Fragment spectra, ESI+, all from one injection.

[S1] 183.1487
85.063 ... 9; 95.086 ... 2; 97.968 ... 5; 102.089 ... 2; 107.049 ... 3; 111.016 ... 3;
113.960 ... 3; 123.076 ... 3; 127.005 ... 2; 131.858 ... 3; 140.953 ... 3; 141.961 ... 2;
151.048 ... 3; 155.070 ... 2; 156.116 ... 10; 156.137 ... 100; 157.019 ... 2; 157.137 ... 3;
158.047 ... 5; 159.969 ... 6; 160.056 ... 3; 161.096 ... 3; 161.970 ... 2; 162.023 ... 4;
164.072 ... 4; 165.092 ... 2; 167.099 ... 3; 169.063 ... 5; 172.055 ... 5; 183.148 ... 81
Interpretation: Ion C10H19N2O+, likely [M+H]+ of C10H18N2O; structure open. This scan alone may not settle the call. Confidence 0.92. Eluted at 3.1 min.
Peaks:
- 183.148: precursor
- 156.137: C9H18NO+ (HCN lost)
- 85.063: C5H9O+ (C5H10N2 lost)

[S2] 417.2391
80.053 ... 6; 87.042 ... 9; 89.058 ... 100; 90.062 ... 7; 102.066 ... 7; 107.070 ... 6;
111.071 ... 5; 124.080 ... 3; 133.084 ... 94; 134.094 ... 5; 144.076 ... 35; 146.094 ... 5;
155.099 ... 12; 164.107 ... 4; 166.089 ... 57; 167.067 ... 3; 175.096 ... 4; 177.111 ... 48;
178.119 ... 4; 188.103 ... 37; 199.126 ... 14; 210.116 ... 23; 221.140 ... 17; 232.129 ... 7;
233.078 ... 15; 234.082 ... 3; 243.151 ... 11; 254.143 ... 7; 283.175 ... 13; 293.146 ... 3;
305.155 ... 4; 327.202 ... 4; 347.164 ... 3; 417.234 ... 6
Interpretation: Low-mass fragments fit 144.076 C5H10N3O2+, 107.070 C4H11O3+. Eluted at 3.1 min.

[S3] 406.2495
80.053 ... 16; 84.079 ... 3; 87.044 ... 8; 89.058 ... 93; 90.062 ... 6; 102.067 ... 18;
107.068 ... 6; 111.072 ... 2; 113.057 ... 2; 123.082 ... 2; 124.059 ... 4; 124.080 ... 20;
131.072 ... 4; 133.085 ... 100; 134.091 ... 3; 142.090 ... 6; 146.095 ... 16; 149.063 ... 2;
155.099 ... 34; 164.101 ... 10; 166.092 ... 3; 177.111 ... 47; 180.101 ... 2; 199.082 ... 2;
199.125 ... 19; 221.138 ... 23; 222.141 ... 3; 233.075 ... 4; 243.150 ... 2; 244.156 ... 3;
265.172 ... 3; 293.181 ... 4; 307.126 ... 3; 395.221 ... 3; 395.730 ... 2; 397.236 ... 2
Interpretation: Low-mass fragments fit 146.095 C10H12N+, 133.085 C6H13O3+, 87.044 C4H7O2+. Possible markers: 133.085 (polyethylene glycol unit). Eluted at 3.1 min.

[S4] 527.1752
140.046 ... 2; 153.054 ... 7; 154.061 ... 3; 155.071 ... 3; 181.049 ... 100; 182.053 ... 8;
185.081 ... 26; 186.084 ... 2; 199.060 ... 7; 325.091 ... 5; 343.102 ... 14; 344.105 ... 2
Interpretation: Ion formula probably C24H31O13+. The call may need more than this one scan. Confidence 0.58. Eluted at 3.1 min.
Peaks:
- 181.049: C9H9O4+
- 153.054: C8H9O3+

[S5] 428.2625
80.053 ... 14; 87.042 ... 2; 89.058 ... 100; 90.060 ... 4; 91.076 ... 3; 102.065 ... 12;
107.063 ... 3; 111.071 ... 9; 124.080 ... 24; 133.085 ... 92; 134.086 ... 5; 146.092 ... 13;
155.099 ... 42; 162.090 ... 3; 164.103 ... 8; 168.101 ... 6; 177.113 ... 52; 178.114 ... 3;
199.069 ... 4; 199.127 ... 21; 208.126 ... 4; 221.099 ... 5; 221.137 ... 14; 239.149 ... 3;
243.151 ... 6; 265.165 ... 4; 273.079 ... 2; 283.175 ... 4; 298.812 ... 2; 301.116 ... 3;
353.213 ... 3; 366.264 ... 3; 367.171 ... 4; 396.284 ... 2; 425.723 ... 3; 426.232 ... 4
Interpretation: Ion formula probably C22H38NO7+. This scan alone may not settle the call. Confidence 0.81. Eluted at 3.1 min.
Peaks:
- 221.137: C10H21O5+
- 221.099: C9H17O6+
- 177.113: C11H15NO+•
- 168.101: C9H14NO2+
- 133.085: C6H13O3+
- 89.058: C4H9O2+

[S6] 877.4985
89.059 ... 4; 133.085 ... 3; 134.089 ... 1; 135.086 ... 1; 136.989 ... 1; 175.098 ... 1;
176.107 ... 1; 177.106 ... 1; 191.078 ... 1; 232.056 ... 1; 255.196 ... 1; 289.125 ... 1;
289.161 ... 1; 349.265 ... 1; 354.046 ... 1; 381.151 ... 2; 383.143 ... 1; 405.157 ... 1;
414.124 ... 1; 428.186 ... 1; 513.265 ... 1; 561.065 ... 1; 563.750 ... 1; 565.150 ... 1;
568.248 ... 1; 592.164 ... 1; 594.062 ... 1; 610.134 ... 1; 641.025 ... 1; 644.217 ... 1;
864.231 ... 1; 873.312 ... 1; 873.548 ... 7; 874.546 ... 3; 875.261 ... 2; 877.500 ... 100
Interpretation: Low-mass fragments fit 133.085 C6H13O3+, 89.059 C4H9O2+. Possible markers: 133.085 (polyethylene glycol unit), 89.059 (polyethylene glycol unit). Eluted at 3.2 min.

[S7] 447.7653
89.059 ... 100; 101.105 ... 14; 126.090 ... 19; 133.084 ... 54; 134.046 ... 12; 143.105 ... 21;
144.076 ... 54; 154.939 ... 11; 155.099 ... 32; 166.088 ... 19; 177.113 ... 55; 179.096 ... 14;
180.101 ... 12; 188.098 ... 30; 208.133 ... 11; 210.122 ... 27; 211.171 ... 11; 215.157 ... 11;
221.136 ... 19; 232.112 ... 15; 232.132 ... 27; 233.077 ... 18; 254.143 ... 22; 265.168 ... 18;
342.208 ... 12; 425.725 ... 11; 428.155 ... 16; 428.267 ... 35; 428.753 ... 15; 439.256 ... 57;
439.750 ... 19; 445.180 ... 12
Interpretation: Low-mass fragments fit 126.090 C7H12NO+, 89.059 C4H9O2+. Possible markers: 89.059 (polyethylene glycol unit). Eluted at 3.2 min.

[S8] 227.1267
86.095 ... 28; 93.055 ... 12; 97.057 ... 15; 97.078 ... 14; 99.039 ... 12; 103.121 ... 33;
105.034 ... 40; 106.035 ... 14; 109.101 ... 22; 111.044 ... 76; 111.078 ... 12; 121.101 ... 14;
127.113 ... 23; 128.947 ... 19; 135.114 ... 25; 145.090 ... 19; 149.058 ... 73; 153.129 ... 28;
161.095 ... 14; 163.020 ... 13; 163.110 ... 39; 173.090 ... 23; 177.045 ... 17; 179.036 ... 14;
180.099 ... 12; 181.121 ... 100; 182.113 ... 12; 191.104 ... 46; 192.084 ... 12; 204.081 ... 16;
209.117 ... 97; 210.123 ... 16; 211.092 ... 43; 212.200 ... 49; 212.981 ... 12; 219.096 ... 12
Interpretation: Mass differences fit 2 H2O to 191.104, CH2O2 to 181.121, CH2O2 + H2O to 163.110. Low-mass fragments fit 121.101 C9H13+. Eluted at 3.2 min.

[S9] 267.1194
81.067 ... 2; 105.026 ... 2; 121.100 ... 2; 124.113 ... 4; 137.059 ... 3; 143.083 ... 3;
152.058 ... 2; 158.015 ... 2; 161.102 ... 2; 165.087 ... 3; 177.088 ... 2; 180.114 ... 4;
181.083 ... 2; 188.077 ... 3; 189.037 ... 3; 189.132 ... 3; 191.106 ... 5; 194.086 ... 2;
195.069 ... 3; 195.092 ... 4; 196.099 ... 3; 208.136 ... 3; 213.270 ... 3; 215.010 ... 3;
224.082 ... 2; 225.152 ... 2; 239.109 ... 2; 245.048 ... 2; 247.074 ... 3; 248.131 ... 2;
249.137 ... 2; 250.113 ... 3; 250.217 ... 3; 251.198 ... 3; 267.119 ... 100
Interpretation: Ion formula probably C12H20NaO5+. This scan alone may not settle the call. Eluted at 3.2 min.

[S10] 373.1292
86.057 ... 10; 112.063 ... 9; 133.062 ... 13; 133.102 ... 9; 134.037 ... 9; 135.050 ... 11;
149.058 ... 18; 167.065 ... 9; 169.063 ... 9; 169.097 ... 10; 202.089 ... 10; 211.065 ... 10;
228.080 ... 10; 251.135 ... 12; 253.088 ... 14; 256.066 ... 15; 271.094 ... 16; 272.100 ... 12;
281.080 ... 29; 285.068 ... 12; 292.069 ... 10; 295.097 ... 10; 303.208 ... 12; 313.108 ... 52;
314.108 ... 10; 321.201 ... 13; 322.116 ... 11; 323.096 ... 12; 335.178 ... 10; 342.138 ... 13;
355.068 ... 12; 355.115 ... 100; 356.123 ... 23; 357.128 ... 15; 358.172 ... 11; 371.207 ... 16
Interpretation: Ion formula probably C20H21O7+. This scan alone may not settle the call. Eluted at 3.2 min.

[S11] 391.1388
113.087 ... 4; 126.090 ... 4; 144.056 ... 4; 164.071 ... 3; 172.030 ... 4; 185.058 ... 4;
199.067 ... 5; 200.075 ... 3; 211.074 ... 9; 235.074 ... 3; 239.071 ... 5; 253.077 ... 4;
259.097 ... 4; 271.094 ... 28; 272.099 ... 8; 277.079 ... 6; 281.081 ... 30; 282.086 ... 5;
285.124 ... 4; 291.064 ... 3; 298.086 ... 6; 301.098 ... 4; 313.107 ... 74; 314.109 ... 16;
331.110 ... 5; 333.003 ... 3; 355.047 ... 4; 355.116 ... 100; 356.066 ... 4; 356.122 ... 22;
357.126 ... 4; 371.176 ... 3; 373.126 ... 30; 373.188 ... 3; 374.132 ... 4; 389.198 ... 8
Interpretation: Ion formula probably C20H23O8+. This scan alone may not settle the call. Confidence 0.80. Eluted at 3.2 min.
Peaks:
- 373.126: C20H21O7+ (H2O lost)
- 355.116: C20H19O6+ (2 H2O lost)
- 271.094: C16H15O4+
- 211.074: C14H11O2+

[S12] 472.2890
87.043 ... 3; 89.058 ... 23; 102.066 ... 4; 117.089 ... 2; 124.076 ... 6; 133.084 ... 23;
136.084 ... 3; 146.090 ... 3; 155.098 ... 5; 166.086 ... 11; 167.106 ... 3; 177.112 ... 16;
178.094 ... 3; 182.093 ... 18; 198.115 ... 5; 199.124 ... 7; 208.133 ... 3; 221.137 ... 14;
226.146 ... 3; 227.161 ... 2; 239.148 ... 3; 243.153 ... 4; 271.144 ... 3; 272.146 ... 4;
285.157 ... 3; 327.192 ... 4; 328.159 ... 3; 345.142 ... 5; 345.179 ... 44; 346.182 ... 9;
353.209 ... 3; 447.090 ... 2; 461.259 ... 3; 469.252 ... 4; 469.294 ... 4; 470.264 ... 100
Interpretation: Ion formula probably C24H42NO8+. This scan alone may not settle the call. Much of the strong signal is not assigned to this ion. Eluted at 3.3 min.

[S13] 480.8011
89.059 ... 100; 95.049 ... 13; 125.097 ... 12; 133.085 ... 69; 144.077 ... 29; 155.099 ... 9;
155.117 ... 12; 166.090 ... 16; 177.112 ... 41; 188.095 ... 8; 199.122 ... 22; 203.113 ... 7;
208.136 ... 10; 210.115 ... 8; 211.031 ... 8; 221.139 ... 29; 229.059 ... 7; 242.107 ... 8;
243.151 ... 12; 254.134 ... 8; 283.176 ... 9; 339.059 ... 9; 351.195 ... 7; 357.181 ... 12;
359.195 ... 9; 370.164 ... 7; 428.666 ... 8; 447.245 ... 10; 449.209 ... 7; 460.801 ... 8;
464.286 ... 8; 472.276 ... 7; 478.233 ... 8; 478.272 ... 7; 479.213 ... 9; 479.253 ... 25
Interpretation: Low-mass fragments fit 155.117 C8H15N2O+, 133.085 C6H13O3+, 89.059 C4H9O2+. Possible markers: 133.085 (polyethylene glycol unit), 89.059 (polyethylene glycol unit). Eluted at 3.3 min.

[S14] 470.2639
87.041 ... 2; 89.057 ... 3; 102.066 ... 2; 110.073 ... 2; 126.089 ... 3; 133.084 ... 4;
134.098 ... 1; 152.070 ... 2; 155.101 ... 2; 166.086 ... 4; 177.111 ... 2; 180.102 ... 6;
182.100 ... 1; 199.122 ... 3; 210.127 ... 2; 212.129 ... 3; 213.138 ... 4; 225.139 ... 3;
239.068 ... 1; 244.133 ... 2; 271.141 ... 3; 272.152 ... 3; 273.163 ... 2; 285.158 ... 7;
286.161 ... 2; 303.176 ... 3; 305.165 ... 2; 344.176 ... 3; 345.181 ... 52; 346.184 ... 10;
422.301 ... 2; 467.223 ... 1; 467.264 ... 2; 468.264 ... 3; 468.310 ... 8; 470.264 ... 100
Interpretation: Ion formula probably C26H36N3O5+. Possibly formed in the source. Confidence 0.51. Eluted at 3.3 min.
Peaks:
- 470.264: precursor
- 345.181: C24H25O2+
- 285.158: C17H21N2O2+
- 271.141: C16H19N2O2+
- 213.138: C14H17N2+
- 199.122: C13H15N2+
- 166.086: C9H12NO2+
- 152.070: C8H10NO2+

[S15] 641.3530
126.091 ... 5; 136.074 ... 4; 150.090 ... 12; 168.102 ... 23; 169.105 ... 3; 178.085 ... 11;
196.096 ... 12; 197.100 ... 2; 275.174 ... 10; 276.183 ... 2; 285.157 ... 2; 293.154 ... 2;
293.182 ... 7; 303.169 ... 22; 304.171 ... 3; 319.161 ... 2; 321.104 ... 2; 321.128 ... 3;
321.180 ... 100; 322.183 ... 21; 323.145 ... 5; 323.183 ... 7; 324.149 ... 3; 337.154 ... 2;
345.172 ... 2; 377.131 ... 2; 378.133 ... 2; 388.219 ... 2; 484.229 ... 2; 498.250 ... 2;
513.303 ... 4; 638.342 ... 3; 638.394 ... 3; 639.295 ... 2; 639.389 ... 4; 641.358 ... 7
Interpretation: Ion C34H49N4O8+, likely [2M+H]+ of C17H24N2O4; structure open. This ion alone may not settle the call. Confidence 0.75. Eluted at 3.3 min.
Peaks:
- 323.145: C17H23O6+
- 321.180: C20H23N3O+•
- 303.169: C17H23N2O3+
- 275.174: C16H23N2O2+
- 178.085: C10H12NO2+
- 150.090: C9H12NO+
- 126.091: C7H12NO+

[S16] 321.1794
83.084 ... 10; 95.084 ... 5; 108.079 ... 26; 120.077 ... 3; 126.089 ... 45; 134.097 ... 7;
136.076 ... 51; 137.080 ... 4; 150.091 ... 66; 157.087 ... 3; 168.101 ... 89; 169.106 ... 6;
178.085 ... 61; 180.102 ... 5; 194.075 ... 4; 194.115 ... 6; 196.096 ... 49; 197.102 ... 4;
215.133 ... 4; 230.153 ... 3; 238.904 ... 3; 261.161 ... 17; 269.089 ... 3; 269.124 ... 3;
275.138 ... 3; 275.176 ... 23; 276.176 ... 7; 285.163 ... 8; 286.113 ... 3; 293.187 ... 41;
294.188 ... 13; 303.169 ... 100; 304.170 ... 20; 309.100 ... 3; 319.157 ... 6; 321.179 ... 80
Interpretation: Ion C17H25N2O4+, likely [M+H]+ of C17H24N2O4; structure open. This scan alone may not settle the call. Confidence 0.90. Eluted at 3.3 min.
Peaks:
- 321.179: precursor
- 303.169: C17H23N2O3+ (H2O lost)
- 178.085: C10H12NO2+
- 168.101: C9H14NO2+
- 150.091: C9H12NO+
- 136.076: C8H10NO+
- 108.079: C7H10N+
- 95.084: C7H11+
- 83.084: C6H11+

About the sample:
Source: Homo sapiens
MS platform: maXis
Preparation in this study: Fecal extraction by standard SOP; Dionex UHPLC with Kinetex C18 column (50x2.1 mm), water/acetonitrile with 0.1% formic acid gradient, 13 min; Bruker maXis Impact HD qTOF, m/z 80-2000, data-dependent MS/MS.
Material: feces
Study: Danone fermentation study
Keywords: fecal, fermentation, fermented foods
